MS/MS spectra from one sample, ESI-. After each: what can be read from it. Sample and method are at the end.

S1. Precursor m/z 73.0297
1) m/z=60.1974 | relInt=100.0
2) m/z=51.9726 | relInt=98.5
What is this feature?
Tentative composition C3H5O2-. This scan alone may not settle the call. Some main peaks are unassigned, so the spectrum may be mixed. Observed at 4.2 min. Energy setting: 40.

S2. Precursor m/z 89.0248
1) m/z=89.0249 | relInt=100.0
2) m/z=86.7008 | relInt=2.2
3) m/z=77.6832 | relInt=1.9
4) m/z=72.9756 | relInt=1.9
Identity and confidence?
Tentative composition C3H5O3-. This scan alone may not settle the call. Observed at 4.2 min. Energy setting: 40.

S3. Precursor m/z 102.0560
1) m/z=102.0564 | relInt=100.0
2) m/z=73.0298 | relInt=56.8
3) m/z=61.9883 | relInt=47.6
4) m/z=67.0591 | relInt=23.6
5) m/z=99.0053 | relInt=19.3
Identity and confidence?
Ion formula C4H8NO2-; adduct and structure open. Observed at 4.2 min. Energy setting: 40.

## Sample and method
Species: Mus musculus
MS platform: Thermo Q Exactive Plus Orbitrap
Preparation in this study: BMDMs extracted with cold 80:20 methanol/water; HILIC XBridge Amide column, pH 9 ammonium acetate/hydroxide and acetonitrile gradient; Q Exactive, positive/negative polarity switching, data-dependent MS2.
Sample metadata: genotype: wild type; dose: 20 ng/mL; treatment: IL-4; time: 16 hours; material: bone marrow-derived macrophages
Study: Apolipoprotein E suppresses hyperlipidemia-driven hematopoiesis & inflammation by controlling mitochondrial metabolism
